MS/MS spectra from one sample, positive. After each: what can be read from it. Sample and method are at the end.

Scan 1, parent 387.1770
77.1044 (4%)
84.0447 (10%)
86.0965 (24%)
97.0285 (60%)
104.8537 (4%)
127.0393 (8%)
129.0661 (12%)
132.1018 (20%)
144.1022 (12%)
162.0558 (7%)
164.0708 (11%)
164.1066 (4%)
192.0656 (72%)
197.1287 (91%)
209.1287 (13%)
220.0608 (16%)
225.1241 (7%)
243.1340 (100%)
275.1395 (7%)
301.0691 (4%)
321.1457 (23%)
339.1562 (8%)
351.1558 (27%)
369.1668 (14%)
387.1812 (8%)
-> Ion formula probably C17H27N2O8+. Confidence 0.64. Elutes at 67 s.
Fragment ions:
  m/z 387.1812 C17H27N2O8+ precursor
  m/z 369.1668 C17H25N2O7+ loss of H2O
  m/z 351.1558 C17H23N2O6+ loss of 2 H2O
  m/z 339.1562 C16H23N2O6+ loss of CH4O2
  m/z 321.1457 C16H21N2O5+ loss of CH6O3
  m/z 275.1395 C15H19N2O3+ loss of C2H8O5
  m/z 243.1340 C11H19N2O4+ loss of C6H8O4
  m/z 225.1241 C11H17N2O3+ loss of C6H10O5
  m/z 209.1287 C11H17N2O2+ loss of C6H10O6
  m/z 197.1287 C10H17N2O2+ loss of C7H10O6
  m/z 192.0656 C10H10NO3+ loss of C7H17NO5
  m/z 164.1066 C10H14NO+
  m/z 164.0708 C9H10NO2+
  m/z 162.0558 C9H8NO2+
  m/z 144.1022 C7H14NO2+
  m/z 132.1018 C6H14NO2+
  m/z 129.0661 C5H9N2O2+
  m/z 127.0393 C6H7O3+
  m/z 97.0285 C5H5O2+
  m/z 86.0965 C5H12N+
  m/z 84.0447 C4H6NO+

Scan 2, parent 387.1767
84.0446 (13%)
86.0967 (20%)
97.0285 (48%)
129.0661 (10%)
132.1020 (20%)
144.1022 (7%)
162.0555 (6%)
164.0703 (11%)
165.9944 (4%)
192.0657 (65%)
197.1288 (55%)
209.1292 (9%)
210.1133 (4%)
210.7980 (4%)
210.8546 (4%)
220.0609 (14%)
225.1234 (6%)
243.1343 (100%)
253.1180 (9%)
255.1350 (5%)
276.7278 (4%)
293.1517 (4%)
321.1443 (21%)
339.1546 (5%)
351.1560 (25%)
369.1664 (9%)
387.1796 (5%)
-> Ion formula probably C17H27N2O8+. Confidence 0.64. Elutes at 72 s.
Fragment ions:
  m/z 387.1796 C17H27N2O8+ precursor
  m/z 369.1664 C17H25N2O7+ loss of H2O
  m/z 351.1560 C17H23N2O6+ loss of 2 H2O
  m/z 339.1546 C16H23N2O6+ loss of CH4O2
  m/z 321.1443 C16H21N2O5+ loss of CH6O3
  m/z 255.1350 C12H19N2O4+ loss of C5H8O4
  m/z 253.1180 C12H17N2O4+ loss of C5H10O4
  m/z 243.1343 C11H19N2O4+ loss of C6H8O4
  m/z 225.1234 C11H17N2O3+ loss of C6H10O5
  m/z 210.1133 C11H16NO3+ loss of C6H11NO5
  m/z 209.1292 C11H17N2O2+ loss of C6H10O6
  m/z 197.1288 C10H17N2O2+ loss of C7H10O6
  m/z 192.0657 C10H10NO3+ loss of C7H17NO5
  m/z 164.0703 C9H10NO2+
  m/z 162.0555 C9H8NO2+
  m/z 144.1022 C7H14NO2+
  m/z 132.1020 C6H14NO2+
  m/z 129.0661 C5H9N2O2+
  m/z 97.0285 C5H5O2+
  m/z 86.0967 C5H12N+
  m/z 84.0446 C4H6NO+

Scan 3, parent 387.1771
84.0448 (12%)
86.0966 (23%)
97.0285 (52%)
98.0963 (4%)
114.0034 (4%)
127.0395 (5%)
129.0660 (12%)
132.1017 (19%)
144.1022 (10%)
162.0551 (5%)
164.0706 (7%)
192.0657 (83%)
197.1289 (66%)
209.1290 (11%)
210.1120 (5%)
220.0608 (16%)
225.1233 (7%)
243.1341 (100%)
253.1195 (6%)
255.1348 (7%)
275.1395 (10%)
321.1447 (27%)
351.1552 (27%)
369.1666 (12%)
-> Ion formula probably C17H27N2O8+. Confidence 0.64. Elutes at 78 s.
Fragment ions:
  m/z 369.1666 C17H25N2O7+ loss of H2O
  m/z 351.1552 C17H23N2O6+ loss of 2 H2O
  m/z 321.1447 C16H21N2O5+ loss of CH6O3
  m/z 275.1395 C15H19N2O3+ loss of C2H8O5
  m/z 255.1348 C12H19N2O4+ loss of C5H8O4
  m/z 253.1195 C12H17N2O4+ loss of C5H10O4
  m/z 243.1341 C11H19N2O4+ loss of C6H8O4
  m/z 225.1233 C11H17N2O3+ loss of C6H10O5
  m/z 210.1120 C11H16NO3+ loss of C6H11NO5
  m/z 209.1290 C11H17N2O2+ loss of C6H10O6
  m/z 197.1289 C10H17N2O2+ loss of C7H10O6
  m/z 192.0657 C10H10NO3+ loss of C7H17NO5
  m/z 164.0706 C9H10NO2+
  m/z 162.0551 C9H8NO2+
  m/z 144.1022 C7H14NO2+
  m/z 132.1017 C6H14NO2+
  m/z 129.0660 C5H9N2O2+
  m/z 127.0395 C6H7O3+
  m/z 98.0963 C6H12N+
  m/z 97.0285 C5H5O2+
  m/z 86.0966 C5H12N+
  m/z 84.0448 C4H6NO+

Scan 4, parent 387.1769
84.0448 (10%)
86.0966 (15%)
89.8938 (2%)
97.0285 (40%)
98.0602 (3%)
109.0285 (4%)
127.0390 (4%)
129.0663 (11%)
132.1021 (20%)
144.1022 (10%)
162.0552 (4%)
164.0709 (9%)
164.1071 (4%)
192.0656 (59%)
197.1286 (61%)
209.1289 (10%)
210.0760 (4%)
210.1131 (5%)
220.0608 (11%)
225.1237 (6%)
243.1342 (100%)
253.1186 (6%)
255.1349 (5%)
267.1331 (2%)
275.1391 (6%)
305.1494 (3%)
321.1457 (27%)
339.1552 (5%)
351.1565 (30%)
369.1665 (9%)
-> Ion formula probably C17H27N2O8+. Confidence 0.64. Elutes at 83 s.
Fragment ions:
  m/z 369.1665 C17H25N2O7+ loss of H2O
  m/z 351.1565 C17H23N2O6+ loss of 2 H2O
  m/z 339.1552 C16H23N2O6+ loss of CH4O2
  m/z 321.1457 C16H21N2O5+ loss of CH6O3
  m/z 275.1391 C15H19N2O3+ loss of C2H8O5
  m/z 255.1349 C12H19N2O4+ loss of C5H8O4
  m/z 253.1186 C12H17N2O4+ loss of C5H10O4
  m/z 243.1342 C11H19N2O4+ loss of C6H8O4
  m/z 225.1237 C11H17N2O3+ loss of C6H10O5
  m/z 210.1131 C11H16NO3+ loss of C6H11NO5
  m/z 209.1289 C11H17N2O2+ loss of C6H10O6
  m/z 197.1286 C10H17N2O2+ loss of C7H10O6
  m/z 192.0656 C10H10NO3+ loss of C7H17NO5
  m/z 164.1071 C10H14NO+
  m/z 164.0709 C9H10NO2+
  m/z 162.0552 C9H8NO2+
  m/z 144.1022 C7H14NO2+
  m/z 132.1021 C6H14NO2+
  m/z 129.0663 C5H9N2O2+
  m/z 109.0285 C6H5O2+
  m/z 97.0285 C5H5O2+
  m/z 86.0966 C5H12N+
  m/z 84.0448 C4H6NO+

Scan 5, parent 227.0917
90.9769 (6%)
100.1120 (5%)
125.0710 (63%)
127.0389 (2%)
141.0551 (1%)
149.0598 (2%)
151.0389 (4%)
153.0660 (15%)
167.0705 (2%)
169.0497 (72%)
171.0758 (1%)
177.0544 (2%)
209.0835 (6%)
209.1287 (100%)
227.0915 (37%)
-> Ion formula probably C11H15O5+. Some main peaks are unassigned, so the spectrum may be mixed. Elutes at 83 s.

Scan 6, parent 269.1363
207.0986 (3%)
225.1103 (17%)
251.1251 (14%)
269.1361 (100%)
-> Ion formula probably C12H22NaO5+. Confidence 0.67. Elutes at 87 s.
Fragment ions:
  m/z 269.1361 C12H22NaO5+ precursor
  m/z 251.1251 C12H20NaO4+ loss of H2O
  m/z 225.1103 C10H18NaO4+ loss of C2H4O
  m/z 207.0986 C10H16NaO3+ loss of C2H6O2

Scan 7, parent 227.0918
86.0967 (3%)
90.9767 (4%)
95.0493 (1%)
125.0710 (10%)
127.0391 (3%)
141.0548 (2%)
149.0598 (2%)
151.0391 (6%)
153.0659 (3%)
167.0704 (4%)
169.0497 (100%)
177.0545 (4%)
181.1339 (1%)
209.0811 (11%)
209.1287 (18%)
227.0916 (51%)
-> Ion formula probably C11H15O5+. Confidence 0.64. Elutes at 88 s.
Fragment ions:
  m/z 227.0916 C11H15O5+ precursor
  m/z 209.0811 C11H13O4+ loss of H2O
  m/z 177.0545 C10H9O3+ loss of CH6O2
  m/z 169.0497 C8H9O4+ loss of C3H6O
  m/z 151.0391 C8H7O3+ loss of C3H8O2
Possible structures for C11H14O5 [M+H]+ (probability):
  2,6-dimethoxy-1-acetonylquinol, COC1=CC(=O)C=C(OC)C1(O)CC(C)=O 0.41
  not listed 0.59

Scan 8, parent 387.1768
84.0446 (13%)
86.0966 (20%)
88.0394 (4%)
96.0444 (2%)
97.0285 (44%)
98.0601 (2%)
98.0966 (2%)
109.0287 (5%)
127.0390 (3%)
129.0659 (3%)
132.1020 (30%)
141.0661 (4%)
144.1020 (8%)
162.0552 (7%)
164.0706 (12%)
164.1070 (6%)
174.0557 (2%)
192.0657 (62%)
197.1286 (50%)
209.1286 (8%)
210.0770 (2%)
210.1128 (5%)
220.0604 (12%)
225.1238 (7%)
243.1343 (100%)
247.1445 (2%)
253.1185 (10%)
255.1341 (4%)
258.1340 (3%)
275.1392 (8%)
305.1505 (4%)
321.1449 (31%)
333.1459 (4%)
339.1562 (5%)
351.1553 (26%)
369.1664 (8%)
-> Ion formula probably C17H27N2O8+. Confidence 0.64. Elutes at 93 s.
Fragment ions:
  m/z 369.1664 C17H25N2O7+ loss of H2O
  m/z 351.1553 C17H23N2O6+ loss of 2 H2O
  m/z 339.1562 C16H23N2O6+ loss of CH4O2
  m/z 321.1449 C16H21N2O5+ loss of CH6O3
  m/z 305.1505 C16H21N2O4+ loss of CH6O4
  m/z 275.1392 C15H19N2O3+ loss of C2H8O5
  m/z 255.1341 C12H19N2O4+ loss of C5H8O4
  m/z 253.1185 C12H17N2O4+ loss of C5H10O4
  m/z 243.1343 C11H19N2O4+ loss of C6H8O4
  m/z 225.1238 C11H17N2O3+ loss of C6H10O5
  m/z 210.1128 C11H16NO3+ loss of C6H11NO5
  m/z 209.1286 C11H17N2O2+ loss of C6H10O6
  m/z 197.1286 C10H17N2O2+ loss of C7H10O6
  m/z 192.0657 C10H10NO3+ loss of C7H17NO5
  m/z 164.1070 C10H14NO+
  m/z 164.0706 C9H10NO2+
  m/z 162.0552 C9H8NO2+
  m/z 144.1020 C7H14NO2+
  m/z 132.1020 C6H14NO2+
  m/z 109.0287 C6H5O2+
  m/z 97.0285 C5H5O2+
  m/z 88.0394 C3H6NO2+
  m/z 86.0966 C5H12N+
  m/z 84.0446 C4H6NO+

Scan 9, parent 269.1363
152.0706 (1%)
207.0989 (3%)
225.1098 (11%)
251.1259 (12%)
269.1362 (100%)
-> Ion formula probably C12H22NaO5+. Confidence 0.67. Elutes at 98 s.
Fragment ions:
  m/z 269.1362 C12H22NaO5+ precursor
  m/z 251.1259 C12H20NaO4+ loss of H2O
  m/z 225.1098 C10H18NaO4+ loss of C2H4O
  m/z 207.0989 C10H16NaO3+ loss of C2H6O2

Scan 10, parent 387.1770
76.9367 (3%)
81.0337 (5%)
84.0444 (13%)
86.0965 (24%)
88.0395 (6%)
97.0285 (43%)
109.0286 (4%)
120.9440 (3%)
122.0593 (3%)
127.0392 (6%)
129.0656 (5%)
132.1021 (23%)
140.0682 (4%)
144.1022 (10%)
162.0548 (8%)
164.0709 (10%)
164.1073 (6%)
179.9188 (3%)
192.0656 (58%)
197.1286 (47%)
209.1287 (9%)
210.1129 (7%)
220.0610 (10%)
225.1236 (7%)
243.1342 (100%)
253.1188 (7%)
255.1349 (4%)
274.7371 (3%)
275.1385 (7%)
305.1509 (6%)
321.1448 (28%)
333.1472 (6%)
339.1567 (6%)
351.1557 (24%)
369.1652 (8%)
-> Ion formula probably C17H27N2O8+. Confidence 0.64. Elutes at 98 s.
Fragment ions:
  m/z 369.1652 C17H25N2O7+ loss of H2O
  m/z 351.1557 C17H23N2O6+ loss of 2 H2O
  m/z 339.1567 C16H23N2O6+ loss of CH4O2
  m/z 321.1448 C16H21N2O5+ loss of CH6O3
  m/z 305.1509 C16H21N2O4+ loss of CH6O4
  m/z 275.1385 C15H19N2O3+ loss of C2H8O5
  m/z 255.1349 C12H19N2O4+ loss of C5H8O4
  m/z 253.1188 C12H17N2O4+ loss of C5H10O4
  m/z 243.1342 C11H19N2O4+ loss of C6H8O4
  m/z 225.1236 C11H17N2O3+ loss of C6H10O5
  m/z 210.1129 C11H16NO3+ loss of C6H11NO5
  m/z 209.1287 C11H17N2O2+ loss of C6H10O6
  m/z 197.1286 C10H17N2O2+ loss of C7H10O6
  m/z 192.0656 C10H10NO3+ loss of C7H17NO5
  m/z 164.1073 C10H14NO+
  m/z 164.0709 C9H10NO2+
  m/z 162.0548 C9H8NO2+
  m/z 144.1022 C7H14NO2+
  m/z 132.1021 C6H14NO2+
  m/z 129.0656 C5H9N2O2+
  m/z 127.0392 C6H7O3+
  m/z 97.0285 C5H5O2+
  m/z 88.0395 C3H6NO2+
  m/z 86.0965 C5H12N+
  m/z 84.0444 C4H6NO+
  m/z 81.0337 C5H5O+

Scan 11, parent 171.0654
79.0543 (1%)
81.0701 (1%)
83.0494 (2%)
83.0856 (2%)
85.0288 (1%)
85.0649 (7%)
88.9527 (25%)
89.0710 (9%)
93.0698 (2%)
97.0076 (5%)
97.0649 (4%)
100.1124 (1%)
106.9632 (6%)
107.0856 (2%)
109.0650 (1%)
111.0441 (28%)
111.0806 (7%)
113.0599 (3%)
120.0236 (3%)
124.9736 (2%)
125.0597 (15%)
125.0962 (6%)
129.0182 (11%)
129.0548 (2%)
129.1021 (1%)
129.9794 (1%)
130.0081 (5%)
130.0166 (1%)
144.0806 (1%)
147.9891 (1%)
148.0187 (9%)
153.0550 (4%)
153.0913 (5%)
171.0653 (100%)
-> C8H11O4+; most likely C8H10O4 as [M+H]+. No structure assigned. This scan alone may not settle the call. Confidence 0.87. Elutes at 100 s.
Fragment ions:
  m/z 171.0653 C8H11O4+ precursor
  m/z 153.0550 C8H9O3+ loss of H2O
  m/z 129.0548 C6H9O3+ loss of C2H2O
  m/z 129.0182 C5H5O4+ loss of C3H6
  m/z 125.0597 C7H9O2+ loss of CH2O2
  m/z 113.0599 C6H9O2+ loss of C2H2O2
  m/z 111.0441 C6H7O2+ loss of C2H4O2
  m/z 97.0649 C6H9O+ loss of C2H2O3
  m/z 93.0698 C7H9+ loss of CH2O4
  m/z 85.0649 C5H9O+ loss of C3H2O3
  m/z 83.0856 C6H11+ loss of C2O4
  m/z 83.0494 C5H7O+ loss of C3H4O3
Possible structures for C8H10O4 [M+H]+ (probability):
  3-acetyl-6-methyloxane-2,4-dione, CC(=O)C1C(=O)CC(C)OC1=O 0.12
  not listed 0.88

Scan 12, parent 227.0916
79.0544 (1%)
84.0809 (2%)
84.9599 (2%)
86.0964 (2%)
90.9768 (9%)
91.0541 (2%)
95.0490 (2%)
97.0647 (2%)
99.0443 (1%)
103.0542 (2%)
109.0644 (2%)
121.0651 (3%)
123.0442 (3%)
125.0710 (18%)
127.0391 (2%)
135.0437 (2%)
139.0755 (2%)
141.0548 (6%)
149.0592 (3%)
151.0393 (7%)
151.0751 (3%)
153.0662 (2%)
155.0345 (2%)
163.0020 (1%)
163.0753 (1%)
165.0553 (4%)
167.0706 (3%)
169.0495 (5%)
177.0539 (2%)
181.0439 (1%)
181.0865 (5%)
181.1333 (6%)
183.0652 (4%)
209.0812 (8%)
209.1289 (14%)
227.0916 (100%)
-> Precursor loses H2O to 209.0812, CH2O2 to 181.0865, C2H4O2 to 167.0706, C5H8O4 to 95.0490. By mass alone: 155.0345 C7H7O4+, 153.0662 C7H9N2O2+, 141.0548 C7H9O3+, 127.0391 C6H7O3+, 123.0442 C7H7O2+, 121.0651 C8H9O+, 103.0542 C8H7+, 99.0443 C5H7O2+, 91.0541 C7H7+, 84.0809 C5H10N+, 79.0544 C6H7+. No formula scored well. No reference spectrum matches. Elutes at 102 s.

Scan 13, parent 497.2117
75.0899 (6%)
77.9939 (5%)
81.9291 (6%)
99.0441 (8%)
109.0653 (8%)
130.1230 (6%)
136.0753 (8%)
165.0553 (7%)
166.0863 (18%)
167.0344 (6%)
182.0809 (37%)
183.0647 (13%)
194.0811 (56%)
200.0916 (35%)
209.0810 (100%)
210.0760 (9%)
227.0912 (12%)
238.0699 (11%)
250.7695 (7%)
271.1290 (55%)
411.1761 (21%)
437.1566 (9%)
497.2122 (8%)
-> By mass alone: 130.1230 C7H16NO+, 109.0653 C7H9O+. No formula scored well. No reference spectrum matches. Elutes at 124 s.

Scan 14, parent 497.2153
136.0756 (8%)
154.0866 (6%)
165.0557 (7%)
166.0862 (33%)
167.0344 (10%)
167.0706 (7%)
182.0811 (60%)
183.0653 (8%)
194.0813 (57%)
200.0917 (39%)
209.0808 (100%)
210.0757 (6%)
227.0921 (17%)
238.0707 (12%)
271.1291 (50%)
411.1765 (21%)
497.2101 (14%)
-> By mass alone: 154.0866 C8H12NO2+. Formula candidates: C23H33N2O10+ 0.09. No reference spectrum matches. Elutes at 126 s.

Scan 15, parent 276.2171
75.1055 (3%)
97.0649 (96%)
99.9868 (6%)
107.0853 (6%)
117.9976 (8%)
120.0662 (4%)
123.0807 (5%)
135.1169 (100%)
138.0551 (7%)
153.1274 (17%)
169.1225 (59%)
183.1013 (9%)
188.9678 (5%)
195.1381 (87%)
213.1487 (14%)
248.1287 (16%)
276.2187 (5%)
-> Ion formula probably C14H30NO4+. Confidence 0.76. Elutes at 133 s.
Fragment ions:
  m/z 276.2187 C14H30NO4+ precursor
  m/z 213.1487 C12H21O3+ loss of C2H9NO
  m/z 195.1381 C12H19O2+ loss of C2H11NO2
  m/z 135.1169 C10H15+ loss of C4H15NO4
  m/z 123.0807 C8H11O+ loss of C6H19NO3
  m/z 107.0853 C8H11+ loss of C6H19NO4
  m/z 97.0649 C6H9O+ loss of C8H21NO3

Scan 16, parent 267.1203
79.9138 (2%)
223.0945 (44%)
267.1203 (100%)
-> Ion formula probably C12H20NaO5+. This scan alone may not settle the call. Confidence 0.71. Elutes at 135 s.
Fragment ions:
  m/z 267.1203 C12H20NaO5+ precursor
  m/z 223.0945 C10H16NaO4+ loss of C2H4O

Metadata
Species: Bacillus subtilis
Instrument: Q Exactive
Preparation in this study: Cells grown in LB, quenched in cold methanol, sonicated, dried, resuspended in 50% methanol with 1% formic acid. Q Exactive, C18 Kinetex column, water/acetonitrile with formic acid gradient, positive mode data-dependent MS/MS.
Project: Bacillus-Fungus interaction IV
Accession: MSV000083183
